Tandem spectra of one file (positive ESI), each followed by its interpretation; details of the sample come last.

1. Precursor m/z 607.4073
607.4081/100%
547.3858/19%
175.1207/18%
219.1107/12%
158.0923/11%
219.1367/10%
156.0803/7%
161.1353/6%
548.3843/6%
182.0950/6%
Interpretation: Best ion formula, uncertain: C32H55N4O7+. A better scan would help confirm this. It comes off at 4.1 min.
Annotated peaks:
156.0803: C11H10N+
158.0923: C6H12N3O2+
161.1353: C12H17+
175.1207: C6H15N4O2+
219.1107: C7H15N4O4+
219.1367: C9H19N2O4+
547.3858: C30H51N4O5+
607.4081: precursor

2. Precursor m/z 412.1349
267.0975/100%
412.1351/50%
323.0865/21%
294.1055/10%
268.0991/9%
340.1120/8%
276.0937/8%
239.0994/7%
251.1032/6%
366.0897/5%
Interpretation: Ranked ion formulas (unconfirmed): C21H22N3O4S+ (score 0.13, explains 90%). It comes off at 4.3 min.

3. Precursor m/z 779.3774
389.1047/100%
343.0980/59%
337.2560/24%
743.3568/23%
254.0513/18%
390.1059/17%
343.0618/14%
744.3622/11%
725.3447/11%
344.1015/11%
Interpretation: Neutral losses: 2 H2O to 743.3568, 3 H2O to 725.3447. It comes off at 4.4 min.

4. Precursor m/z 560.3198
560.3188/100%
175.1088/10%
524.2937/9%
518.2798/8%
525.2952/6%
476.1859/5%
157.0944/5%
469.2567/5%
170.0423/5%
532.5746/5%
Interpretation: The ion is C29H47NNaO8+. A better scan would help confirm this. It comes off at 4.4 min.

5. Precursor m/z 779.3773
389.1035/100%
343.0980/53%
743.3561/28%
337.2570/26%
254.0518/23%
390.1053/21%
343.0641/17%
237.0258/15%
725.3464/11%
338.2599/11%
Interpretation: Neutral losses: 2 H2O to 743.3561, 3 H2O to 725.3464. It comes off at 4.4 min.

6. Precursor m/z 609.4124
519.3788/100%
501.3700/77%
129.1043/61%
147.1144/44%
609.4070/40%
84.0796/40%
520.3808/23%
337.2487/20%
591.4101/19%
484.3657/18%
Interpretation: Neutral losses: H2O to 591.4101. Fragments with one fitting formula: 84.0796 C5H10N+. Possible markers: 84.0796 (lysine or pipecolate immonium). It comes off at 4.4 min.

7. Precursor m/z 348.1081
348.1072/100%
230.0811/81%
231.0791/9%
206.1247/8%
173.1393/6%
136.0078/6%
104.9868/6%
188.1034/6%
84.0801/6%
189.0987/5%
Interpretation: C15H19NNaO7+; most likely C15H19NO7 as [M+Na]+. No structure assigned. This ion alone may not settle the call. It comes off at 4.4 min.
Annotated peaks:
84.0801: C5H10N+
348.1072: precursor

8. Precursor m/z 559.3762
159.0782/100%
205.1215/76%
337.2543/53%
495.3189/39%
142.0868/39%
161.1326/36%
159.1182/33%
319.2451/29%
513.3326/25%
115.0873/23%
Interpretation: C30H52N2NaO6+; most likely C30H52N2O6 as [M+Na]+. No structure assigned. A better scan would help confirm this. It comes off at 4.5 min.
Candidates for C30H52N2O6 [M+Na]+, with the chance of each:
Lys-bMCA, CC(CCC(=O)NC(CCCCN)C(=O)O)C1CCC2C3C(O)C(O)C4CC(O)CCC4(C)C3CCC12C (in silico), p=0.16
not listed, p=0.84
Annotated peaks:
115.0873: C5H11N2O+
159.1182: C12H15+
513.3326: C28H46N2NaO5+

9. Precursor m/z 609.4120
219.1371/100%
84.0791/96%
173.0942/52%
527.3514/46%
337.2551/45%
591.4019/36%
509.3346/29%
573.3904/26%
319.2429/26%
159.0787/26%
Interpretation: Neutral losses: H2O to 591.4019, 2 H2O to 573.3904. It comes off at 4.6 min.

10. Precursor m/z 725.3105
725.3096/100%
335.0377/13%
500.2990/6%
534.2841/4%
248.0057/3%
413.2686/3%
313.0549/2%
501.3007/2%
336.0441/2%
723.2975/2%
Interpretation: Ranked ion formulas (unconfirmed): C41H45N2O10+ (score 0.12, explains 100%). It comes off at 4.6 min.

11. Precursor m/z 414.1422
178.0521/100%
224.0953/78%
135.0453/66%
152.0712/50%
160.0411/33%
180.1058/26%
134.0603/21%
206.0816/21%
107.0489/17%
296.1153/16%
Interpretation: Best ion formula, uncertain: C18H24NO10+. It comes off at 4.9 min.
Annotated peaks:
107.0489: C7H7O+
134.0603: C8H8NO+
135.0453: C8H7O2+
152.0712: C8H10NO2+
160.0411: C9H6NO2+
178.0521: C9H8NO3+
206.0816: C11H12NO3+
224.0953: C11H14NO4+
296.1153: C14H18NO6+

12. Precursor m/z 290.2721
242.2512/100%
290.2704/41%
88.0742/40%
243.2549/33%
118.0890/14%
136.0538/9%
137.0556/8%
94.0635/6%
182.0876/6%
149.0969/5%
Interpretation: Best ion formula, uncertain: C16H36NO3+. It comes off at 4.9 min.
Candidates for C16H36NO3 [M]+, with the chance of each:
dodecyl-hydroxy-bis(2-hydroxyethyl)azanium, CCCCCCCCCCCC[N+](O)(CCO)CCO, p=0.43
not listed, p=0.57
Annotated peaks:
118.0890: C5H12NO2+
242.2512: C15H32NO+
290.2704: precursor

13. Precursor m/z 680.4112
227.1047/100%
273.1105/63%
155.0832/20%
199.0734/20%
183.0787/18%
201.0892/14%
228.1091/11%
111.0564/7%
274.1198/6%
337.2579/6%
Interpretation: Ranked ion formulas (unconfirmed): C33H63NO11P+ (score 0.22, explains 97%). It comes off at 4.9 min.

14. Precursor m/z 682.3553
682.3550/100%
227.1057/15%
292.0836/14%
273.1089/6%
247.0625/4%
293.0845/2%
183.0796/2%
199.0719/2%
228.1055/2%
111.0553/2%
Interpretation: C36H53NNaO10+; most likely C36H53NO10 as [M+Na]+. No structure assigned. This ion alone may not settle the call. It comes off at 5.0 min.
Annotated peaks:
183.0796: C11H12NaO+
228.1055: C14H14NO2+
247.0625: C13H11O5+
273.1089: C14H18NaO4+
682.3550: precursor

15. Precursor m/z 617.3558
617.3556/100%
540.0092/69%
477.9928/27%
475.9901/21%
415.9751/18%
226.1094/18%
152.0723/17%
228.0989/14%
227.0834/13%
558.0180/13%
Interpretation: Best ion formula, uncertain: C35H50N2NaO6+. A better scan would help confirm this. Some main peaks are unassigned, so the spectrum may be mixed. It comes off at 5.0 min.

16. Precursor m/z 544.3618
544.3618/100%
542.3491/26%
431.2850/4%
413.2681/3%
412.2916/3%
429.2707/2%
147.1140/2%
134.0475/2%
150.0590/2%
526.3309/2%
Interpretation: Best ion formula, uncertain: C30H51NNaO6+. It comes off at 5.0 min.

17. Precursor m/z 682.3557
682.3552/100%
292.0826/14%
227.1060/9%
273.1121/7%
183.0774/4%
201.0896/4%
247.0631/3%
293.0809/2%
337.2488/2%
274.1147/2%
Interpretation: Best ion formula, uncertain: C36H53NNaO10+. This ion alone may not settle the call. It comes off at 5.0 min.
Annotated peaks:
183.0774: C11H12NaO+
201.0896: C11H14NaO2+
247.0631: C13H11O5+
682.3552: precursor

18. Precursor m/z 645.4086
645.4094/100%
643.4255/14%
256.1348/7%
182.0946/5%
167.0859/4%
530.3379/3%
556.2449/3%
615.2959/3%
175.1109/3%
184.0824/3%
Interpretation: Not annotated. It comes off at 5.2 min.

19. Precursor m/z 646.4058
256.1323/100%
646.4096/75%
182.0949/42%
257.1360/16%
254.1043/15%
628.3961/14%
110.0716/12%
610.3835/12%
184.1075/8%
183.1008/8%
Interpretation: Neutral losses: H2O to 628.3961, 2 H2O to 610.3835. Ranked ion formulas (unconfirmed): C35H56N3O8+ (score 0.40, explains 90%). It comes off at 5.3 min.

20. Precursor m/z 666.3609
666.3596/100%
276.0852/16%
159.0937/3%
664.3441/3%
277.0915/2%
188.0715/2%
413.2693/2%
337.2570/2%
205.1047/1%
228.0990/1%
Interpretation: Ranked ion formulas (unconfirmed): C33H52N3O11+ (score 0.12, explains 100%). It comes off at 5.4 min.

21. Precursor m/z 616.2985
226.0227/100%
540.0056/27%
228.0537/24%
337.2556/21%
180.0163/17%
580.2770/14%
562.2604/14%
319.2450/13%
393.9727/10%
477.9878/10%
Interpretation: Neutral losses: 2 H2O to 580.2770. Ranked ion formulas (unconfirmed): C29H46NO13+ (score 0.20, explains 69%); C26H50NO13S+ (score 0.15, explains 77%). It comes off at 5.4 min.

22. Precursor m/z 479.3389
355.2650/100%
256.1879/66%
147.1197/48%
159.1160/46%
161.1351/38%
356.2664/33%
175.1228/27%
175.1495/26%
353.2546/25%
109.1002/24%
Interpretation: The ion is C28H47O6+. It comes off at 5.4 min.

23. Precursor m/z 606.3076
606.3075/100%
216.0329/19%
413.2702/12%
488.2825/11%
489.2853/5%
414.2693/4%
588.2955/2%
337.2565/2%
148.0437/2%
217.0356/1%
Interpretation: Best ion formula, uncertain: C30H49NNaO8S+. It comes off at 5.5 min.
Annotated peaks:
148.0437: C5H10NO2S+
588.2955: C30H47NNaO7S+
606.3075: precursor

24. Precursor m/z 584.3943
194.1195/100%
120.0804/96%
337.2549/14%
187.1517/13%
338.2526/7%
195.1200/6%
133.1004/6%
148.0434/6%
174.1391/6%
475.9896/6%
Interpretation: [M+H]+ of C35H53NO6; a weak lead is CCOC(=O)C(Cc1ccccc1)NC(=O)CCC(C)C1CCC2C3C(O)CC4CC(O)CCC4(C)C3CC(O)C12C or something close to it. It comes off at 6.1 min.
Candidates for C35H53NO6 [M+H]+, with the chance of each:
CCOC(=O)C(Cc1ccccc1)NC(=O)CCC(C)C1CCC2C3C(O)CC4CC(O)CCC4(C)C3CC(O)C12C, p=0.40
not listed, p=0.60
Annotated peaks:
120.0804: C8H10N+
133.1004: C10H13+
187.1517: C14H19+
194.1195: C11H16NO2+
337.2549: C24H33O+

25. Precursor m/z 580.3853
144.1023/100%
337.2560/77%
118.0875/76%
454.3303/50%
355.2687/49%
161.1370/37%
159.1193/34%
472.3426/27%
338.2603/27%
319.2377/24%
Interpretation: Fragments with one fitting formula: 118.0875 C5H12NO2+. It comes off at 6.2 min.

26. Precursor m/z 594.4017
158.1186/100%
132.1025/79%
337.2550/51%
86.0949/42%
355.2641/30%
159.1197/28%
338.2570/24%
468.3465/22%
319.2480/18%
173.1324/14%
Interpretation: No annotation. It comes off at 6.3 min.

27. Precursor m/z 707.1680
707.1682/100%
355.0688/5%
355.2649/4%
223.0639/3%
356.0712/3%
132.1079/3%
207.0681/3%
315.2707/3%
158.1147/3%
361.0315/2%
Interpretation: Unassigned. It comes off at 6.4 min.

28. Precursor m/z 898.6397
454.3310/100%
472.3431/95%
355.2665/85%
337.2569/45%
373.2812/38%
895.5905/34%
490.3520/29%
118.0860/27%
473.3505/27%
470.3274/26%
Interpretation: Fragments with one fitting formula: 118.0860 C5H12NO2+. It comes off at 6.5 min.

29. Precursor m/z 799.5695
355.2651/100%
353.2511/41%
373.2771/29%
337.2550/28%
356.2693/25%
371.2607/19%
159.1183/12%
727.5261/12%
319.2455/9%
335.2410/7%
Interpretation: C48H79O9+; most likely C48H78O9 as [M+H]+. No structure assigned. This ion alone may not settle the call. It comes off at 6.6 min.
Annotated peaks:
159.1183: C12H15+
319.2455: C24H31+
335.2410: C24H31O+
337.2550: C24H33O+
353.2511: C24H33O2+
355.2651: C24H35O2+
371.2607: C24H35O3+
373.2771: C24H37O3+
727.5261: C44H71O8+

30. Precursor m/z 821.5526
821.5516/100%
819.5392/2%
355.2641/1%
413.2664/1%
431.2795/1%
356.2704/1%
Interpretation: Best ion formula, uncertain: C48H78NaO9+. Likely class: Steroids and steroid derivatives. It comes off at 6.6 min.
Annotated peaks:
413.2664: C24H38NaO4+
821.5516: precursor

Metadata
Acquired on: maXis
Material: synthetic conjugated bile acid mixture (bile acids CA, CDCA, DCA, HDCA, UDCA, muricholic acids with amino acids)
Method: maXis Q-ToF LC-MS/MS
Run type: standard
Data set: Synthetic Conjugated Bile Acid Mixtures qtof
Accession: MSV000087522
